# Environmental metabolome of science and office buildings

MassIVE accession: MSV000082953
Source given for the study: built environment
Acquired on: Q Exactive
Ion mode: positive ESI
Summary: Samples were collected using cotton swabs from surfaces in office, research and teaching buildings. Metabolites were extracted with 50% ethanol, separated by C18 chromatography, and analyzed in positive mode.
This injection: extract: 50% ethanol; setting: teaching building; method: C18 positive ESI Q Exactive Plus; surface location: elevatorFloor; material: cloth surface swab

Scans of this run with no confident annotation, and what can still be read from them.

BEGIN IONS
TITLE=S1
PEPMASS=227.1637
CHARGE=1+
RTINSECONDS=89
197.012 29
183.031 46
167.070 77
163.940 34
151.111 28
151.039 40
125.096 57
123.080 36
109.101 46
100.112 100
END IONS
Ion C13H23O3+, likely [M+H]+ of C13H22O3; structure open.

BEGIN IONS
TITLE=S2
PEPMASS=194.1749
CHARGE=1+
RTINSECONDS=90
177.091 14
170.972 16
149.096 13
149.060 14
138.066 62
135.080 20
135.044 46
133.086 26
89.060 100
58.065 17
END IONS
No confident match or formula.

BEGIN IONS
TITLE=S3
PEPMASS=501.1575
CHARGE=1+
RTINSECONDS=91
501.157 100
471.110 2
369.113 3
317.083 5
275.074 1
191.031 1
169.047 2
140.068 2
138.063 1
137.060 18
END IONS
Tentatively Kelampayoside A, COc1cc(OC2OC(COC3OCC(O)(CO)C3O)C(O)C(O)C2O)cc(OC)c1OC or a related isomer (C20H30O13, [M+Na]+). Estimated probability 0.61.
Structure candidates for C20H30O13 [M+Na]+, most likely first: Kelampayoside A, COc1cc(OC2OC(COC3OCC(O)(CO)C3O)C(O)C(O)C2O)cc(OC)c1OC (0.10) | COc1cc(OC2OC(COC3OCC(O)C(O)C3O)C(O)C(O)C2O)cc(OC)c1OC (0.05) | other (0.85)
Fragment ions: 137.060 = C8H9O2+ | 169.047 = C6H10NaO4+ | 191.031 = C8H8NaO4+ | 317.083 = C11H18NaO9+ | 471.110 = C18H24NaO13+ (loss of C2H6) | 501.157 = precursor

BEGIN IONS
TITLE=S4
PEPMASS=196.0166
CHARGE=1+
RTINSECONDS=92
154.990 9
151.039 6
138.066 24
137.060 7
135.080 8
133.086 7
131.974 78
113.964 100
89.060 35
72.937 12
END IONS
Likely iron adduct ion: FeC6H10N3O+. Estimated probability 0.52.

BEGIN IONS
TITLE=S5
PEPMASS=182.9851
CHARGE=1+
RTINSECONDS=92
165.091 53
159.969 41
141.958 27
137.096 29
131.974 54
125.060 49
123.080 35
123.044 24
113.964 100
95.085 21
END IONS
Likely iron adduct ion: FeC5H7N2O2+. Estimated probability 0.93.

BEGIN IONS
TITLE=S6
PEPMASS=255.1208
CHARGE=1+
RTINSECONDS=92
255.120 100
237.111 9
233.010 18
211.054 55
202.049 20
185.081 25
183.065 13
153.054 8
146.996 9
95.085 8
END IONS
Neutral losses: H2O to 237.111. Small ions: 153.054 C8H9O3+, 95.085 C7H11+.

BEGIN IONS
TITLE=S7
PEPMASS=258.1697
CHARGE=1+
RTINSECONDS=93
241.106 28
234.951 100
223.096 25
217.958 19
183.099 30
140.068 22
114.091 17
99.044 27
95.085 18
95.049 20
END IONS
Tentative composition C13H24NO4+.

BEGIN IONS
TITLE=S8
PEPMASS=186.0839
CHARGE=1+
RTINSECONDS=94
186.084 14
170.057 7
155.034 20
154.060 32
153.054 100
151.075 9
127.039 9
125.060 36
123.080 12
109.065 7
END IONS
[M+H]+ of C9H12O4; probably 3,4,5-Trimethoxyphenol, COc1cc(O)cc(OC)c1OC or a near isomer. What was isolated is the M+1 isotope of that ion. Estimated probability 0.73.

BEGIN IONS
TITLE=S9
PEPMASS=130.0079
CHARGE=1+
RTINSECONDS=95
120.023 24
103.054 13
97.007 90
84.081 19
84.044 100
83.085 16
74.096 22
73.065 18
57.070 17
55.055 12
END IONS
No annotation.

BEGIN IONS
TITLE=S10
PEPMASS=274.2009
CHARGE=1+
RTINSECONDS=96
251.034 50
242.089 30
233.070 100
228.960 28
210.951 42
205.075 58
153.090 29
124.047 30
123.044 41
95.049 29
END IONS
Tentative composition C14H28NO4+. Much of the strong signal is not assigned to this ion.

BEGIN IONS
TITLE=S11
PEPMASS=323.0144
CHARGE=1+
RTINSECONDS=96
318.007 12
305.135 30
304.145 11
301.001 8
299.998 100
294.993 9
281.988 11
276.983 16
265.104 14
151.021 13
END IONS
Likely iron adduct ion: FeC12H15N2O3S+. Estimated probability 0.56.

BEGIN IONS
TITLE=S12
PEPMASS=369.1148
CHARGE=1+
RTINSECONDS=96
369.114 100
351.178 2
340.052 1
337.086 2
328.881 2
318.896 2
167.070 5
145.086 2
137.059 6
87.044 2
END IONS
Tentative composition C15H22NaO9+. A better scan would help confirm this. Estimated probability 0.78.
Structure candidates for C15H22O9 [M+Na]+, most likely first: aucubin, OCC1=CC(O)C2C=COC(OC3OC(CO)C(O)C(O)C3O)C12 (0.13) | other (0.87)
Fragment ions: 87.044 = C4H7O2+ | 137.059 = C8H9O2+ | 145.086 = C7H13O3+ | 167.070 = C9H11O3+ | 369.114 = precursor

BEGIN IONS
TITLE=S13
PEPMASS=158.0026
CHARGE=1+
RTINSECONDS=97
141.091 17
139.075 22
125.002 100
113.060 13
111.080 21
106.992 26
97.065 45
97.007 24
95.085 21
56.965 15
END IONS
Unknown.

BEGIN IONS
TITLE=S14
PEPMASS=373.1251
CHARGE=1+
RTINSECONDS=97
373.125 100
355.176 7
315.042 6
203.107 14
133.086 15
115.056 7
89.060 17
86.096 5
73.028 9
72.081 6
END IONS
Small ions: 133.086 C6H13O3+, 89.060 C4H9O2+, 86.096 C5H12N+, 73.028 C3H5O2+, 72.081 C4H10N+. Possible markers: 133.086 (polyethylene glycol unit), 89.060 (polyethylene glycol unit), 86.096 (leucine or isoleucine immonium).

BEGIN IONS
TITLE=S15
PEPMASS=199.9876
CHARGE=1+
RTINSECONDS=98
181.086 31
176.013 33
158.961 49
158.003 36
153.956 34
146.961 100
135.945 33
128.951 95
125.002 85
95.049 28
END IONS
Likely iron adduct ion: FeC5H8N2O3+. Estimated probability 0.95.

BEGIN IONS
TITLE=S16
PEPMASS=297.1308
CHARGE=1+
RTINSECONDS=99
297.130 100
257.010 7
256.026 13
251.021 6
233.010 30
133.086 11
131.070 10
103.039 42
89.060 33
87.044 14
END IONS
Tentative composition C13H22NaO6+. This spectrum alone may not be enough to confirm it. Estimated probability 0.51.
Fragment ions: 87.044 = C4H7O2+ | 89.060 = C4H9O2+ | 103.039 = C4H7O3+ | 131.070 = C6H11O3+ | 133.086 = C6H13O3+ | 297.130 = precursor

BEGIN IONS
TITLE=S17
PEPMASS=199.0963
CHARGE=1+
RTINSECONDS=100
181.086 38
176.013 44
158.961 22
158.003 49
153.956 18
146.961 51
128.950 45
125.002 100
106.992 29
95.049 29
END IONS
Ion C10H15O4+, likely [M+H]+ of C10H14O4; structure open. Much of the strong signal is not assigned to this ion.

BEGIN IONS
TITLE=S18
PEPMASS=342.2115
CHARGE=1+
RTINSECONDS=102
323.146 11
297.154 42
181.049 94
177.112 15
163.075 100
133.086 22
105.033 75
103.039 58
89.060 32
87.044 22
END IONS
Ion C14H32NO8+, likely [M+NH4]+ of C14H28O8; structure open. Estimated probability 0.87.
Structure candidates for C14H28O8 [M+NH4]+, most likely first: CCOC(=O)COCCOCCOCCOCCOCCO (0.12) | other (0.88)
Fragment ions: 87.044 = C4H7O2+ | 89.060 = C4H9O2+ | 103.039 = C4H7O3+ | 105.033 = C7H5O+ | 133.086 = C6H13O3+ | 163.075 = C10H11O2+ | 177.112 = C8H17O4+ | 181.049 = C9H9O4+ | 297.154 = C12H25O8+ (loss of C2H7N)

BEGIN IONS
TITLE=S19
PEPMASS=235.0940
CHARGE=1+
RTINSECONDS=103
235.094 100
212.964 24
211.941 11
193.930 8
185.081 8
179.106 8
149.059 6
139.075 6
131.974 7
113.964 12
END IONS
Small ions: 139.075 C8H11O2+.

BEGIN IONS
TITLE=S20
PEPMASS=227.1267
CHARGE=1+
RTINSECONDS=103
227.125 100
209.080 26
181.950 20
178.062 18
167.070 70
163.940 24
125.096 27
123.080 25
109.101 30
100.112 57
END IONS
Small ions: 125.096 C8H13O+, 123.080 C8H11O+, 109.101 C8H13+.

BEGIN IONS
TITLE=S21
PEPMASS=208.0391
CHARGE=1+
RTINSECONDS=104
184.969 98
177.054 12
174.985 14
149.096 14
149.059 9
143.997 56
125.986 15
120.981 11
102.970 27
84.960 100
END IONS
Unknown.

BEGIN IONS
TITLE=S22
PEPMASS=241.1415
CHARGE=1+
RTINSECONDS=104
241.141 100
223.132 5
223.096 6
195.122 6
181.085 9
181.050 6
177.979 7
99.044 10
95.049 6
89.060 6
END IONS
Small ions: 99.044 C5H7O2+, 95.049 C6H7O+, 89.060 C4H9O2+. Possible markers: 89.060 (polyethylene glycol unit).

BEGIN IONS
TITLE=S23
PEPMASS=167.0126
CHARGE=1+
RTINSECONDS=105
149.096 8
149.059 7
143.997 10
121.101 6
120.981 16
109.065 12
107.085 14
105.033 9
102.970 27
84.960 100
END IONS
Likely inorganic or metal-containing ion. A better scan would help confirm this. Estimated probability 0.78.

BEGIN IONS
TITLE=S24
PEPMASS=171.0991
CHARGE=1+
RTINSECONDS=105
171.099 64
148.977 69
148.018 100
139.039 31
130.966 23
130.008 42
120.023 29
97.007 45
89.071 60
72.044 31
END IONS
Not annotated.

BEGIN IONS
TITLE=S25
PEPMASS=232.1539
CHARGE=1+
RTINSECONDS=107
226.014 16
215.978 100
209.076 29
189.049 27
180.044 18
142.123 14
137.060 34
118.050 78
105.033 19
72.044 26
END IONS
Tentative composition C11H22NO4+.

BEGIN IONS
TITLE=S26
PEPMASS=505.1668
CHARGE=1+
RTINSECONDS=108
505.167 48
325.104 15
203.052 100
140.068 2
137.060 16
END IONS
Tentatively Hovetrichoside A, COc1cc(C(CO)C(OC2OC(CO)C(O)C(O)C2O)c2ccc(O)c(OC)c2)ccc1O or a related isomer (C23H30O11, [M+Na]+). Estimated probability 0.61.
Structure candidates for C23H30O11 [M+Na]+, most likely first: Hovetrichoside A, COc1cc(C(CO)C(OC2OC(CO)C(O)C(O)C2O)c2ccc(O)c(OC)c2)ccc1O (0.61) | other (0.39)
Fragment ions: 137.060 = C8H9O2+ | 203.052 = C6H12NaO6+ | 325.104 = C17H18NaO5+ | 505.167 = precursor

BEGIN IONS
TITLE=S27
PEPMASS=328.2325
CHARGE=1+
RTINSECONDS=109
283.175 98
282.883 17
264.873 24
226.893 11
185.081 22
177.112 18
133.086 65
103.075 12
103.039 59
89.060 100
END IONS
Ion C14H34NO7+, likely [M+NH4]+ of C14H30O7; structure open. A better scan would help confirm this. Estimated probability 0.83.
Structure candidates for C14H30O7 [M+NH4]+, most likely first: CCOCCOCCOCCOCCOCCOCCO (0.31) | CCC(O)COCCOCCOCCOCCOCCO (0.03) | other (0.66)
Fragment ions: 89.060 = C4H9O2+ | 103.039 = C4H7O3+ | 103.075 = C5H11O2+ | 133.086 = C6H13O3+ | 177.112 = C8H17O4+ | 283.175 = C12H27O7+ (loss of C2H7N)

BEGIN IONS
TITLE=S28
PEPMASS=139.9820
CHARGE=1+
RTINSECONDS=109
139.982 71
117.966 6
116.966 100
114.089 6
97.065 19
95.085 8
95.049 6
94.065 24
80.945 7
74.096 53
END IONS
Unassigned.

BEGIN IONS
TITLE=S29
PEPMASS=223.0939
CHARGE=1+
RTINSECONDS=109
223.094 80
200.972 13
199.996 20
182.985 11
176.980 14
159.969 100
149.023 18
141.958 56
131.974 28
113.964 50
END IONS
Tentative composition C10H16NaO4+. Another ion of the same compound would help confirm this. Much of the strong signal is not assigned to this ion.

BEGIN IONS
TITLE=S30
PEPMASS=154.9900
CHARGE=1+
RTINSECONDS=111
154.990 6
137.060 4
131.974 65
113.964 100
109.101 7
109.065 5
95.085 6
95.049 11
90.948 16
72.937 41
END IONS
Likely inorganic or metal-containing ion. Estimated probability 0.80.

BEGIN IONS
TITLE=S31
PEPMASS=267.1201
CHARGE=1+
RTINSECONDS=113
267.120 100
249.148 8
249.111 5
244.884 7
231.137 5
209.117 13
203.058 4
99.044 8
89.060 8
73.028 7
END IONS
Ion C12H20NaO5+, likely [M+Na]+ of C12H20O5; structure open. A better scan would help confirm this. Estimated probability 0.84.
Fragment ions: 73.028 = C3H5O2+ | 89.060 = C4H9O2+ | 99.044 = C5H7O2+ | 209.117 = C12H17O3+ (loss of H3NaO2) | 267.120 = precursor

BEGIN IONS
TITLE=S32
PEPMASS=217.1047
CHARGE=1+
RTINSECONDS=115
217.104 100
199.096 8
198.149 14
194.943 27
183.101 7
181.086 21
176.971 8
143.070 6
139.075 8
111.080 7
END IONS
Tentative composition C9H14N4NaO+. A better scan would help confirm this.

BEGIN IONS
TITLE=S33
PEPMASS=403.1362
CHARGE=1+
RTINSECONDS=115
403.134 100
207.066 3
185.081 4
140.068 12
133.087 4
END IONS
Tentative composition C19H24NaO8+. A better scan would help confirm this.

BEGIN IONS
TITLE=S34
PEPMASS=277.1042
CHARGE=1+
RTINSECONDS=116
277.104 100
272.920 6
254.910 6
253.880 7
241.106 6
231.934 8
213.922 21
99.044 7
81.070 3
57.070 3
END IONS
Tentative composition C13H18NaO5+. A better scan would help confirm this.
